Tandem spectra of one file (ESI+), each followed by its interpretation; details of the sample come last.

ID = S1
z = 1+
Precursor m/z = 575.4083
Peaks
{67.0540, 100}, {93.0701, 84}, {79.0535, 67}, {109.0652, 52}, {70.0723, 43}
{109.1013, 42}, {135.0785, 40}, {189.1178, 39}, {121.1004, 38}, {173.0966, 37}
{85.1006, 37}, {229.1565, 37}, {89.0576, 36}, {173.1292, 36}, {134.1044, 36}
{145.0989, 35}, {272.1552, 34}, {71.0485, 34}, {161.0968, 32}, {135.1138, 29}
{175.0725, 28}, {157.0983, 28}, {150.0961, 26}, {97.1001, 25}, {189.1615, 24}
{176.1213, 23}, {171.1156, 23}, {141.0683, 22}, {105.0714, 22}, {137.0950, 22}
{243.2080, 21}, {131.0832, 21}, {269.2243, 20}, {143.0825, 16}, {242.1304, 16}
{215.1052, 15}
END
Small ions: 121.1004 C9H13+, 109.1013 C8H13+, 109.0652 C7H9O+, 93.0701 C7H9+, 85.1006 C6H13+, 79.0535 C6H7+, 67.0540 C5H7+. Eluted at 9.5 min.

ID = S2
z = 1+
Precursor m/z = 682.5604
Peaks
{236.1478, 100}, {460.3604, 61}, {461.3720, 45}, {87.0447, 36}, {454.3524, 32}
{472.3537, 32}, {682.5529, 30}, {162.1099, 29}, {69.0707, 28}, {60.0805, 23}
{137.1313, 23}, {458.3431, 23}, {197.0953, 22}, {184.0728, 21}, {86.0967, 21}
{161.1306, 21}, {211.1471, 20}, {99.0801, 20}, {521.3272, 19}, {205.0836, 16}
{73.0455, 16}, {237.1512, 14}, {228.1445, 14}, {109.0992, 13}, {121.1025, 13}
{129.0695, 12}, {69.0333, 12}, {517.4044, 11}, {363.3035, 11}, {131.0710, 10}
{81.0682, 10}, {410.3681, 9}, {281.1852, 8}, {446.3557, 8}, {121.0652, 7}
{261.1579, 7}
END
Small ions: 131.0710 C6H11O3+, 129.0695 C10H9+, 121.0652 C8H9O+, 87.0447 C4H7O2+, 86.0967 C5H12N+, 69.0707 C5H9+, 60.0805 C3H10N+. Eluted at 9.7 min.

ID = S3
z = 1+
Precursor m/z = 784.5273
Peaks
{184.0730, 100}, {784.5229, 57} [precursor], {766.5730, 45}, {767.5774, 21}, {725.4506, 15} [C43H66O7P+ (C3H9N lost)]
{768.5767, 14}, {726.4526, 9} [C42H65NO7P+ (C4H10 lost)], {185.0765, 9}, {86.0964, 9} [C5H12N+], {133.0833, 5}
{602.4597, 5}, {728.4415, 5}
END
Likely the lipid PC 38:8 (C46H76NO8P, [M+H-H2O]+). Estimated probability 0.74. Eluted at 9.8 min.

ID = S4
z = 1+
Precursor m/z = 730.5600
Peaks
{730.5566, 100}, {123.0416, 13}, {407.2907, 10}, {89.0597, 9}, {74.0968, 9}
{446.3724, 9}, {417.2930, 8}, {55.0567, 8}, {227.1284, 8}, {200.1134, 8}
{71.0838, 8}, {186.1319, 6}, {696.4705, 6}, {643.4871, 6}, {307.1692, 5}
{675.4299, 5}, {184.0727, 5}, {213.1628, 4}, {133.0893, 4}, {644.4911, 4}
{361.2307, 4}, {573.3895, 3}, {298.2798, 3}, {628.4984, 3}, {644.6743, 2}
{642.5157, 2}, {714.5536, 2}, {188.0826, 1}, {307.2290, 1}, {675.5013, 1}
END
Small ions: 89.0597 C4H9O2+, 74.0968 C4H12N+. Commonly read as 89.0597 (polyethylene glycol unit), though other structures fit. Eluted at 9.8 min.

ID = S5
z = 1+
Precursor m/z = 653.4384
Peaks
{119.0855, 100} [C9H11+], {120.0885, 13}, {77.0373, 10}, {337.0273, 8}, {104.0626, 6}
{73.0271, 5}, {133.0600, 5}, {320.2706, 5}, {151.0766, 5}, {109.1026, 4}
END
Best ion formula, uncertain: C40H61O7+. This ion alone may not settle the call. Estimated probability 0.55. Eluted at 10.0 min.

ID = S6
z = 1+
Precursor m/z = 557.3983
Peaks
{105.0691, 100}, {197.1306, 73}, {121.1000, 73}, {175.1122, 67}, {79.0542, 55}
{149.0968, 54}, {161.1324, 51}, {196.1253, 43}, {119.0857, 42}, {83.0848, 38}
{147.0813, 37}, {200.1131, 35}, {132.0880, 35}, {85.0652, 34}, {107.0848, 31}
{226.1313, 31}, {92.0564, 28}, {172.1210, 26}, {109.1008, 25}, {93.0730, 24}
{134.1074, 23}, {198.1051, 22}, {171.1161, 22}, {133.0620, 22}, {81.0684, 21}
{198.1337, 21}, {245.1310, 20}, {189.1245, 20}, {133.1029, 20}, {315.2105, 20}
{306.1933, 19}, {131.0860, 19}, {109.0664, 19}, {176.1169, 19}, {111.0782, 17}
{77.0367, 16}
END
Small ions: 171.1161 C13H15+, 161.1324 C12H17+, 149.0968 C10H13O+, 131.0860 C10H11+, 119.0857 C9H11+, 109.1008 C8H13+, 107.0848 C8H11+, 105.0691 C8H9+, 85.0652 C5H9O+, 83.0848 C6H11+, 79.0542 C6H7+. Eluted at 10.0 min.

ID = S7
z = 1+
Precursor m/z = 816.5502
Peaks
{633.4842, 100}, {86.0956, 77} [C5H12N+], {634.4887, 72}, {758.4795, 21}, {71.0493, 21} [C4H7O+]
{635.4937, 20}, {95.0842, 18}, {146.9795, 17}, {184.0728, 16}, {57.0699, 15} [C4H9+]
{83.0856, 14} [C6H11+], {757.4770, 13} [C42H71NaO8P+ (C3H9N lost)], {759.4872, 10}, {67.0534, 9} [C5H7+], {55.0544, 8} [C4H7+]
{109.0994, 7}, {81.0696, 7} [C6H9+], {71.0869, 6}, {93.0689, 6} [C7H9+], {79.0521, 6}
{58.0729, 5}, {123.1167, 5} [C9H15+], {91.0526, 5}, {199.1101, 5}, {399.2727, 5}
{72.0516, 4}, {85.1004, 4} [C6H13+]
END
Likely formula C45H80NO8P ([M+Na]+, ion C45H80NNaO8P+). Class: Glycerophospholipids. Estimated probability 0.89. Eluted at 10.0 min.

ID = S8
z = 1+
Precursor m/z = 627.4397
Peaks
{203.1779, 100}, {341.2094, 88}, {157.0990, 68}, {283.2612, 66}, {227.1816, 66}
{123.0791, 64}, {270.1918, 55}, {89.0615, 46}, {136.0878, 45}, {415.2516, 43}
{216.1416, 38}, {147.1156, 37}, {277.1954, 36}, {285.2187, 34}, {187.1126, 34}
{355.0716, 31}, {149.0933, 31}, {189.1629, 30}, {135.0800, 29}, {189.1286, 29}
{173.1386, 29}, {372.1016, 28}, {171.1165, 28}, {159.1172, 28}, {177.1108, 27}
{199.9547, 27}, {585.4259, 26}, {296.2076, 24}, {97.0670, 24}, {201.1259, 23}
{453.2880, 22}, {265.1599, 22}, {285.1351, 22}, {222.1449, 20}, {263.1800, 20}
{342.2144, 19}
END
Small ions: 173.1386 C7H17N4O+, 171.1165 C13H15+, 159.1172 C12H15+. Eluted at 10.0 min.

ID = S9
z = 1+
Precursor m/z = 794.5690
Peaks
{184.0733, 100}, {86.0966, 33} [C5H12N+], {124.9994, 13} [C2H6O4P+], {60.0807, 12} [C3H10N+], {104.1061, 6} [C5H14NO+]
{185.0746, 6}
END
Best ion formula, uncertain: C45H81NO8P+. Estimated probability 0.62. Eluted at 10.1 min.

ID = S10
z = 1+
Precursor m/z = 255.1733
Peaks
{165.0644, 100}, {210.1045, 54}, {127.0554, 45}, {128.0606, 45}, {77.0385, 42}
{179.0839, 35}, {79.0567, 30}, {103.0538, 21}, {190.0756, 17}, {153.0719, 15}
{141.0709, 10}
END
Small ions: 103.0538 C8H7+, 77.0385 C6H5+. Eluted at 10.2 min.

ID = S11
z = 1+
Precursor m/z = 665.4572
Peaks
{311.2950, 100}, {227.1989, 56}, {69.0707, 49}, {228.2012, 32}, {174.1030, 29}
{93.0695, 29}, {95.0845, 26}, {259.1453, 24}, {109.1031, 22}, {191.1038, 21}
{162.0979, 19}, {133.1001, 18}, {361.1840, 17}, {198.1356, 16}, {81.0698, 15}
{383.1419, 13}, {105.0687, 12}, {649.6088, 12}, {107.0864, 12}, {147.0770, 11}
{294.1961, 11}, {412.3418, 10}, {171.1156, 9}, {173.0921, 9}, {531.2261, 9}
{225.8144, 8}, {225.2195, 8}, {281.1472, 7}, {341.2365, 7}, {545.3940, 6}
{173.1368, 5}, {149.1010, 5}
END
Small ions: 107.0864 C8H11+, 93.0695 C7H9+, 81.0698 C6H9+, 69.0707 C5H9+. Eluted at 10.2 min.

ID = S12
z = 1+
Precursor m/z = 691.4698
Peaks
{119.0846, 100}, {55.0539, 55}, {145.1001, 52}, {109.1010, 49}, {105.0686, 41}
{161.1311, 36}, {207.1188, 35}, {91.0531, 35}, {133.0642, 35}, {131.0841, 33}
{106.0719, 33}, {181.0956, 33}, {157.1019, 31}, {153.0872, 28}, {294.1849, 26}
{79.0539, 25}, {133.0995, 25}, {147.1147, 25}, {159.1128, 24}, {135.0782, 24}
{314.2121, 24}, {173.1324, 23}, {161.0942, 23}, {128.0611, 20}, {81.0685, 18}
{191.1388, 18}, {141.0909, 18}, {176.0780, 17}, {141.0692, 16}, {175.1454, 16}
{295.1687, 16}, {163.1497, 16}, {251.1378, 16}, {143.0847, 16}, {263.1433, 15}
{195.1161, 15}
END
Small ions: 173.1324 C13H17+, 159.1128 C7H15N2O2+, 157.1019 C12H13+, 143.0847 C11H11+, 141.0692 C11H9+, 119.0846 C9H11+, 109.1010 C8H13+, 79.0539 C6H7+, 55.0539 C4H7+. Eluted at 10.2 min.

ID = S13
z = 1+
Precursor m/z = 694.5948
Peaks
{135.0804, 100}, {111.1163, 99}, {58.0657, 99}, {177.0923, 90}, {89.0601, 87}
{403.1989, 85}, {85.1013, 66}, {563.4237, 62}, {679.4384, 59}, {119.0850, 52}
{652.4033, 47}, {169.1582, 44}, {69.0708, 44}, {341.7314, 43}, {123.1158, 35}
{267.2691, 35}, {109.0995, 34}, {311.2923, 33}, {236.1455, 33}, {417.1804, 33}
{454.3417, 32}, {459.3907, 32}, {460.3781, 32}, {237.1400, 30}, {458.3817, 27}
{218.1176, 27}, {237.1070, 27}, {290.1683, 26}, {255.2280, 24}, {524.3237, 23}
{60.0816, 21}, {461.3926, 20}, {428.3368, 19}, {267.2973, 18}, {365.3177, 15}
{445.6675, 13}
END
Small ions: 119.0850 C9H11+, 111.1163 C8H15+, 89.0601 C4H9O2+, 85.1013 C6H13+, 60.0816 C3H10N+, 58.0657 C3H8N+. Commonly read as 89.0601 (polyethylene glycol unit), though other structures fit. Eluted at 10.4 min.

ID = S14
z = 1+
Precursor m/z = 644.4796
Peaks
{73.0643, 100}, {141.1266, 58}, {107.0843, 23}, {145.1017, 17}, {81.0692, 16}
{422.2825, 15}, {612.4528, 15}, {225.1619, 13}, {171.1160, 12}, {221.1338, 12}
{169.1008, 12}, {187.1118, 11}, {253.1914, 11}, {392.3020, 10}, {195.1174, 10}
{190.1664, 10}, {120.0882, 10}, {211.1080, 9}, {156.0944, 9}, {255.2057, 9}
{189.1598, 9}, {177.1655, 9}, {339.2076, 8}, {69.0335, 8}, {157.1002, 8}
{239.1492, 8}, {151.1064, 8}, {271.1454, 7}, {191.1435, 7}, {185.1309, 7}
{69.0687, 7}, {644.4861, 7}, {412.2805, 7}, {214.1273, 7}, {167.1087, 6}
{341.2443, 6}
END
Neutral losses: CH4O to 612.4528. Small ions: 171.1160 C13H15+, 169.1008 C13H13+, 157.1002 C12H13+, 145.1017 C11H13+, 81.0692 C6H9+, 69.0335 C4H5O+. Eluted at 10.5 min.

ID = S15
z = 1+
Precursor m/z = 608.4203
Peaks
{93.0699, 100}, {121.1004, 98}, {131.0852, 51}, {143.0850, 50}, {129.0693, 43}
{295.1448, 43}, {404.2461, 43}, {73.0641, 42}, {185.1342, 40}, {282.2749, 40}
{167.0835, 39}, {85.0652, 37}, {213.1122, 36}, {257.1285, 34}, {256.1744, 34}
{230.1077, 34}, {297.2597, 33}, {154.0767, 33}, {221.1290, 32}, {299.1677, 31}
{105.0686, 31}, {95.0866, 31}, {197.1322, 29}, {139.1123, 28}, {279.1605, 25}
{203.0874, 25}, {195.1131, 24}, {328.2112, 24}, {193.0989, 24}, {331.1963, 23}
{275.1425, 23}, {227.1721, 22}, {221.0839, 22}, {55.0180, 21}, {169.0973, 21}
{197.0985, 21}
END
Small ions: 143.0850 C11H11+, 139.1123 C9H15O+, 131.0852 C10H11+, 129.0693 C10H9+, 121.1004 C9H13+, 93.0699 C7H9+, 85.0652 C5H9O+, 55.0180 C3H3O+. Eluted at 10.5 min.

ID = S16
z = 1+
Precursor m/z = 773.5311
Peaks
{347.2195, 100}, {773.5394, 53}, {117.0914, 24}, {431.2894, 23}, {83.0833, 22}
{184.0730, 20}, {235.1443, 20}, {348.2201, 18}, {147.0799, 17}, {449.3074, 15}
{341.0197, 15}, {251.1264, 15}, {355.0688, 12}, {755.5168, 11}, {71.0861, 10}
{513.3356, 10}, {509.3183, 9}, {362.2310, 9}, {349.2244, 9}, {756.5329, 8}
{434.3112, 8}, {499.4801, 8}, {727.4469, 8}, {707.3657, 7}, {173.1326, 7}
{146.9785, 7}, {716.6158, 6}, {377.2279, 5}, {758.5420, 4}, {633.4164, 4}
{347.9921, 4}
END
Small ions: 173.1326 C13H17+, 117.0914 C6H13O2+, 71.0861 C5H11+. Eluted at 10.6 min.

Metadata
Organism or sample type: Tunicata
MS platform: 6545 Q-TOF LC/MS
Preparation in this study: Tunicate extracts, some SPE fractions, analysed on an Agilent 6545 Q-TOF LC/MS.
Material: tunicate
Method: Agilent 6545 Q-TOF LC/MS
Data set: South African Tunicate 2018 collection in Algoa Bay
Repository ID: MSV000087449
